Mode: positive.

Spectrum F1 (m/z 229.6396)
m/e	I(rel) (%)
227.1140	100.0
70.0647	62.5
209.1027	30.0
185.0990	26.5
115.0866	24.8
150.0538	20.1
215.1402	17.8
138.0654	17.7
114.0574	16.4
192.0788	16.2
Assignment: Not annotated. RT = 23 s

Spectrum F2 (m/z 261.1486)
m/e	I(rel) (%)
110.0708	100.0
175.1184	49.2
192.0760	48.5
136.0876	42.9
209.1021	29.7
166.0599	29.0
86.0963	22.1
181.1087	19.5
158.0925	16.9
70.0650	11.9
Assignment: Fragments with one fitting formula: 110.0708 C5H8N3+, 86.0963 C5H12N+, 70.0650 C4H8N+. RT = 168 s

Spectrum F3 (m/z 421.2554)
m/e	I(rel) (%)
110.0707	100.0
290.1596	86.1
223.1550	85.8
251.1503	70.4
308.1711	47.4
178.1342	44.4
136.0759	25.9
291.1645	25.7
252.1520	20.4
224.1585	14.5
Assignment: Fragments with one fitting formula: 136.0759 C8H10NO+, 110.0707 C5H8N3+. RT = 194 s

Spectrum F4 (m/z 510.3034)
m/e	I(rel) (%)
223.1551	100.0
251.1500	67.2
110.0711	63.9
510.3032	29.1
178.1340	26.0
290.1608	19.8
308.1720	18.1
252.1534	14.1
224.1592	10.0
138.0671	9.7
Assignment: [M+H]+ of C23H39N7O6; a weak lead is CC(C)CC(NC(=O)CNC(=O)C(CC(C)C)NC(=O)C(N)Cc1cnc[nH]1)C(=O)NC(C)C(=O)O or something close to it. (p = 0.52). RT = 194 s.
Ranked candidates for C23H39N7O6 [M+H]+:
CC(C)CC(NC(=O)CNC(=O)C(CC(C)C)NC(=O)C(N)Cc1cnc[nH]1)C(=O)NC(C)C(=O)O, p=32%
CCC(C)C(NC(=O)C(N)Cc1cnc[nH]1)C(=O)NCC(=O)NC(CC(C)C)C(=O)NC(C)C(=O)O (in silico), p=3%
not listed, p=65%
Peak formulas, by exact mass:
110.0711 C5H8N3+
178.1340 C10H16N3+
223.1551 C11H19N4O+
251.1500 C12H19N4O2+
308.1720 C14H22N5O3+
510.3032 C23H40N7O6+ (precursor)

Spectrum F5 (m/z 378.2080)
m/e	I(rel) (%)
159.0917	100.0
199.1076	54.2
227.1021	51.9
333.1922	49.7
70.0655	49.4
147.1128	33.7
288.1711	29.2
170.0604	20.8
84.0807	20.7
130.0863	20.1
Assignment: Fragments with one fitting formula: 159.0917 C10H11N2+, 147.1128 C6H15N2O2+, 130.0863 C6H12NO2+, 84.0807 C5H10N+, 70.0655 C4H8N+. RT = 197 s

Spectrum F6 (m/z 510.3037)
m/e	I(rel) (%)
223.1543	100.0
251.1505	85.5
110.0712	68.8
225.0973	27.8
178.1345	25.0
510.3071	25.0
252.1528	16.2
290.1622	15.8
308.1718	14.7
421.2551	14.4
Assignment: [M+H]+ of C23H39N7O6; a weak lead is CC(C)CC(NC(=O)CNC(=O)C(CC(C)C)NC(=O)C(N)Cc1cnc[nH]1)C(=O)NC(C)C(=O)O or something close to it. Likely class: Polypeptides. (p = 0.52). RT = 197 s.
Ranked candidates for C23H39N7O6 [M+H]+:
CC(C)CC(NC(=O)CNC(=O)C(CC(C)C)NC(=O)C(N)Cc1cnc[nH]1)C(=O)NC(C)C(=O)O, p=32%
CCC(C)C(NC(=O)C(N)Cc1cnc[nH]1)C(=O)NCC(=O)NC(CC(C)C)C(=O)NC(C)C(=O)O (in silico), p=3%
not listed, p=65%
Peak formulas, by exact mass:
110.0712 C5H8N3+
178.1345 C10H16N3+
251.1505 C12H19N4O2+
308.1718 C14H22N5O3+
421.2551 C20H33N6O4+ (loss of C3H7NO2)
510.3071 C23H40N7O6+ (precursor)

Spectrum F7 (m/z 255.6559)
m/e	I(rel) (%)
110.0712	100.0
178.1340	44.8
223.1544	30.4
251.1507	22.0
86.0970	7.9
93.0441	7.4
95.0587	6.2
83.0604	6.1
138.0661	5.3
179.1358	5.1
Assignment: No annotation. RT = 198 s

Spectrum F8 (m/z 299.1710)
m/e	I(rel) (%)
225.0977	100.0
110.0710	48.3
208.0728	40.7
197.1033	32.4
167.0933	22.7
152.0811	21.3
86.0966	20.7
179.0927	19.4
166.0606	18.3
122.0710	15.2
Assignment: Ion formula probably C13H23N4O4+. (p = 0.75). RT = 199 s.
Peak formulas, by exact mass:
86.0966 C5H12N+
110.0710 C5H8N3+
122.0710 C6H8N3+
152.0811 C7H10N3O+
166.0606 C7H8N3O2+
167.0933 C7H11N4O+
179.0927 C8H11N4O+
197.1033 C8H13N4O2+
208.0728 C11H12O4+•
225.0977 C9H13N4O3+ (loss of C4H10O)

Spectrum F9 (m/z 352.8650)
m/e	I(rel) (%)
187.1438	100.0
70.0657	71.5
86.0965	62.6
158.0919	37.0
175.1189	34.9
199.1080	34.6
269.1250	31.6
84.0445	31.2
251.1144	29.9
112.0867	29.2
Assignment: Fragments with one fitting formula: 112.0867 C5H10N3+, 86.0965 C5H12N+, 84.0445 C4H6NO+, 70.0657 C4H8N+. RT = 204 s

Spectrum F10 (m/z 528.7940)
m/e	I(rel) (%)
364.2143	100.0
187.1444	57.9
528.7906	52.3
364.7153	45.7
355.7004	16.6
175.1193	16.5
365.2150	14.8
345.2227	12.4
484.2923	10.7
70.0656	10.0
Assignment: Fragments with one fitting formula: 70.0656 C4H8N+. RT = 204 s

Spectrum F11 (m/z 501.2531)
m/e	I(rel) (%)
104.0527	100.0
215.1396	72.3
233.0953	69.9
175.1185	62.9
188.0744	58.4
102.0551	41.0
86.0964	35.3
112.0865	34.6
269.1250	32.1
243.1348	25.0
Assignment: Fragments with one fitting formula: 112.0865 C5H10N3+, 102.0551 C4H8NO2+, 86.0964 C5H12N+. RT = 207 s

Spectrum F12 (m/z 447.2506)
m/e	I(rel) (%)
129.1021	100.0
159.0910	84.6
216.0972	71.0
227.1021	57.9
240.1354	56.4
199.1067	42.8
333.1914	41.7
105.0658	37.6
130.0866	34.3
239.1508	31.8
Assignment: Fragments with one fitting formula: 130.0866 C6H12NO2+, 129.1021 C6H13N2O+, 105.0658 C3H9N2O2+. RT = 208 s

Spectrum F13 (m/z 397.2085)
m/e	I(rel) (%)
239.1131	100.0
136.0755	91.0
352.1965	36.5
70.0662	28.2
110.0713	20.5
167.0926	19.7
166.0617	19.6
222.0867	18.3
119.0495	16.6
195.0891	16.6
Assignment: Fragments with one fitting formula: 167.0926 C7H11N4O+, 136.0755 C8H10NO+, 110.0713 C5H8N3+. RT = 211 s

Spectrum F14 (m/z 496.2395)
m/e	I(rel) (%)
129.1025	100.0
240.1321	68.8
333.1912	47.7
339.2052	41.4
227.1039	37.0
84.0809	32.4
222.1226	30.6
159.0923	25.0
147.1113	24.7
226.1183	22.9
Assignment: Ion formula probably C22H34N5O8+. This spectrum alone may not be enough to confirm it. (p = 0.67). RT = 211 s.
Ranked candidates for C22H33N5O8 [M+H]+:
NCC(=O)N1CCCC1C(=O)N1CCCC1C(=O)NC(CCC(=O)O)C(=O)N1CCCC1C(=O)O (in silico), p=13%
not listed, p=87%
Peak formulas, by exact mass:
84.0809 C5H10N+
129.1025 C6H13N2O+
159.0923 C10H11N2+
226.1183 C10H16N3O3+

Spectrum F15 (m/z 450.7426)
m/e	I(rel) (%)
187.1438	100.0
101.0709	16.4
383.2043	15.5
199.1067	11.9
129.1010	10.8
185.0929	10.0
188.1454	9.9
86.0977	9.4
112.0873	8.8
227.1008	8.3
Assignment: Fragments with one fitting formula: 101.0709 C4H9N2O+. RT = 212 s

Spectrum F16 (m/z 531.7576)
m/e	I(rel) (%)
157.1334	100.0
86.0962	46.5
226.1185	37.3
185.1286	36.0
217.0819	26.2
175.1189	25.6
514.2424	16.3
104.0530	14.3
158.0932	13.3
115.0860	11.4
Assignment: Fragments with one fitting formula: 157.1334 C8H17N2O+, 115.0860 C5H11N2O+, 86.0962 C5H12N+. RT = 220 s

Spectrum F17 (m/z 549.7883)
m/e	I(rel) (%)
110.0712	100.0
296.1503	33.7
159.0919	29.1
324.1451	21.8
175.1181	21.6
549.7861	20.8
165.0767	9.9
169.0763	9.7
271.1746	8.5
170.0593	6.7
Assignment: Fragments with one fitting formula: 159.0919 C10H11N2+, 110.0712 C5H8N3+. RT = 221 s

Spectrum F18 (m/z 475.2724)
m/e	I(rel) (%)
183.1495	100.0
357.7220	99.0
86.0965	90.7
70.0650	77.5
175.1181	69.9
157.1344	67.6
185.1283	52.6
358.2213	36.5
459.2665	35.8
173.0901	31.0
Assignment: Fragments with one fitting formula: 86.0965 C5H12N+, 70.0650 C4H8N+. RT = 226 s

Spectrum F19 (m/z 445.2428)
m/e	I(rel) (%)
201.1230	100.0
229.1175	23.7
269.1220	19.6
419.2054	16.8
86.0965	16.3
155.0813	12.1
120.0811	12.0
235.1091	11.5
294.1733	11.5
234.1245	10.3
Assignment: Fragments with one fitting formula: 155.0813 C7H11N2O2+, 120.0811 C8H10N+, 86.0965 C5H12N+. RT = 227 s

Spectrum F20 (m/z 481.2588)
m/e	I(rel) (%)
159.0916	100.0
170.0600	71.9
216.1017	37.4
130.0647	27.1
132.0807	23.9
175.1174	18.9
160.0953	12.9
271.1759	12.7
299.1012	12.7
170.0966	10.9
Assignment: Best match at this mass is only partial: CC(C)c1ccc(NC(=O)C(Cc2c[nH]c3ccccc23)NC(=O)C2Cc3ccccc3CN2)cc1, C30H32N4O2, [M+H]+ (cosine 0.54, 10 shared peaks). Fragments with one fitting formula: 170.0966 C12H12N+, 159.0916 C10H11N2+, 132.0807 C9H10N+, 130.0647 C9H8N+. RT = 231 s

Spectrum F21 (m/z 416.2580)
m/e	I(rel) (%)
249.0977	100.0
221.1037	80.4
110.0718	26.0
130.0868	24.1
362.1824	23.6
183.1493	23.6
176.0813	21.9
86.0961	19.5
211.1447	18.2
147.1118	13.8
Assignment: Fragments with one fitting formula: 130.0868 C6H12NO2+, 86.0961 C5H12N+. RT = 236 s

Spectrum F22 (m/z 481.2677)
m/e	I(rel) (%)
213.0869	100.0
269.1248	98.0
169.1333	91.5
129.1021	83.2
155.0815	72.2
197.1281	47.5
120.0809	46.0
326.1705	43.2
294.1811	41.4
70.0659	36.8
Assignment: Fragments with one fitting formula: 169.1333 C9H17N2O+, 155.0815 C7H11N2O2+, 129.1021 C6H13N2O+, 120.0809 C8H10N+. RT = 241 s

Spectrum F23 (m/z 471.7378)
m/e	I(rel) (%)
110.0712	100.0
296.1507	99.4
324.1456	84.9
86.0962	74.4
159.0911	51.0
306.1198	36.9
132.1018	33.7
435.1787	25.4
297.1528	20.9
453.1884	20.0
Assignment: Fragments with one fitting formula: 159.0911 C10H11N2+, 132.1018 C6H14NO2+, 110.0712 C5H8N3+, 86.0962 C5H12N+. RT = 241 s

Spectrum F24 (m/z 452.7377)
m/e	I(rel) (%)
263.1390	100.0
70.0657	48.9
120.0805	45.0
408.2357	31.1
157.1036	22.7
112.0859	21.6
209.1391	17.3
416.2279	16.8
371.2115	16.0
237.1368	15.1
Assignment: Fragments with one fitting formula: 120.0805 C8H10N+, 70.0657 C4H8N+. RT = 242 s

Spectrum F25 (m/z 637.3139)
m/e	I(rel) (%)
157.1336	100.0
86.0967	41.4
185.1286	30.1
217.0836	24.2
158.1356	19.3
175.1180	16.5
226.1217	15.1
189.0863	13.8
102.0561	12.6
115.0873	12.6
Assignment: Fragments with one fitting formula: 157.1336 C8H17N2O+, 86.0967 C5H12N+. RT = 245 s

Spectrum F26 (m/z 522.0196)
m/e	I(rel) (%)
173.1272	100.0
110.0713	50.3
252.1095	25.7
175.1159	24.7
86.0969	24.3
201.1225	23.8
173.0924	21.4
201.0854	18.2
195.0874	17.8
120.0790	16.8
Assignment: Fragments with one fitting formula: 173.0924 C7H13N2O3+, 110.0713 C5H8N3+, 86.0969 C5H12N+. RT = 246 s

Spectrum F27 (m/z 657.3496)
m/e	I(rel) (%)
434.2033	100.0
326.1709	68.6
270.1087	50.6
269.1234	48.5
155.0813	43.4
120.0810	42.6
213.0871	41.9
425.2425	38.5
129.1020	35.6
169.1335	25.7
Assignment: Fragments with one fitting formula: 169.1335 C9H17N2O+, 155.0813 C7H11N2O2+, 129.1020 C6H13N2O+, 120.0810 C8H10N+. RT = 259 s

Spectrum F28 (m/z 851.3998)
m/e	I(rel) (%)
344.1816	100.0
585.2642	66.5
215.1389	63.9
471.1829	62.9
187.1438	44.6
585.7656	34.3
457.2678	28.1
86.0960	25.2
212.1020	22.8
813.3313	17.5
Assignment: Fragments with one fitting formula: 86.0960 C5H12N+. RT = 260 s

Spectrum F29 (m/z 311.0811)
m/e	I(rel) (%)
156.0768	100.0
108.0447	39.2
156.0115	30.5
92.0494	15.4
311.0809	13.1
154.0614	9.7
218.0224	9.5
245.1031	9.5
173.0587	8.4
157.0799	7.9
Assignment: Likely Sulfadimethoxine, COc1cc(NS(=O)(=O)c2ccc(N)cc2)nc(OC)n1 (C12H14N4O4S, [M+H]+). (p = 0.79). RT = 267 s.
Ranked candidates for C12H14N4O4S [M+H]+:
Sulfadimethoxine, COc1cc(NS(=O)(=O)c2ccc(N)cc2)nc(OC)n1, p=79%
sulphamoprine, COc1cc(OC)nc(NS(=O)(=O)c2ccc(N)cc2)n1, p=9%
Sulfadoxine, COc1ncnc(NS(=O)(=O)c2ccc(N)cc2)c1OC, p=5%
not listed, p=7%
Peak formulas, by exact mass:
92.0494 C6H6N+ from *c1ccc(N)cc1
108.0447 C6H6NO+
154.0614 C6H8N3O2+ from *Nc1cc(OC)nc(OC)n1
156.0115 C6H6NO2S+ from *S(=O)(=O)c1ccc(N)cc1
156.0768 C6H10N3O2+ from *Nc1cc(OC)nc(OC)n1
218.0224 C6H8N3O4S+ from *S(=O)(=O)Nc1cc(OC)nc(OC)n1
245.1031 C12H13N4O2+ (loss of H2O2S)
311.0809 C12H15N4O4S+ (precursor)

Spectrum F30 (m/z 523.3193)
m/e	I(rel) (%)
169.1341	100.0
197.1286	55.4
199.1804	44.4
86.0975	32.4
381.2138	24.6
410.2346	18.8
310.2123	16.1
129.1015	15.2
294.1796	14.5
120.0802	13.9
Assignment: Fragments with one fitting formula: 169.1341 C9H17N2O+, 120.0802 C8H10N+. RT = 269 s

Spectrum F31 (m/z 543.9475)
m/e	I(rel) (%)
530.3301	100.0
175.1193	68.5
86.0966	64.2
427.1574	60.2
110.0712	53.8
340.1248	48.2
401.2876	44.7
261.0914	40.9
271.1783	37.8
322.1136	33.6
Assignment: Fragments with one fitting formula: 110.0712 C5H8N3+, 86.0966 C5H12N+. RT = 274 s

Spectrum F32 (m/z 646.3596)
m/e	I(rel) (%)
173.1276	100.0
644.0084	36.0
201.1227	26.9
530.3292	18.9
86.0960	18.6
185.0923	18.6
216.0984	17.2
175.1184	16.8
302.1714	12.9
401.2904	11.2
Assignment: Fragments with one fitting formula: 86.0960 C5H12N+. RT = 282 s

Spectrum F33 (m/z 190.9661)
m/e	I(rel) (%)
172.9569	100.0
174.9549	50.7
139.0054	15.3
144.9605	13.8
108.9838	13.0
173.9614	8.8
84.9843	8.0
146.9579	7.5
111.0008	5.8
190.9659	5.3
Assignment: Likely formula C7H4Cl2O2 ([M+H]+, ion C7H5Cl2O2+). RT = 297 s

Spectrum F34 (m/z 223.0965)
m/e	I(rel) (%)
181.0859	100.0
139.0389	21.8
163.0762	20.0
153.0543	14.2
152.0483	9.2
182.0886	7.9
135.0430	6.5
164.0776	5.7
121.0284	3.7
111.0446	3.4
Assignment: The ion is C12H15O4+. Likely class: Fatty Acyls. (p = 1.00). RT = 311 s.
Ranked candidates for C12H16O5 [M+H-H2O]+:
CMPF, CCCc1oc(CCC(=O)O)c(C(=O)O)c1C, p=30%
not listed, p=70%
Peak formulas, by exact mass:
139.0389 C7H7O3+ (loss of C5H8O)
153.0543 C8H9O3+ (loss of C4H6O)
163.0762 C10H11O2+ (loss of C2H4O2)
181.0859 C10H13O3+ (loss of C2H2O)

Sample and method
Species: Homo sapiens
Mass spectrometer: maXis
This injection: material: blood plasma; extract: ethanol-water (9:1); clinical group: depression; method: C18 reverse phase, positive ESI, Bruker maXis Impact HD
Study: U19 - HNRC Plasma HIV and Depression - Updated Project - ReDU
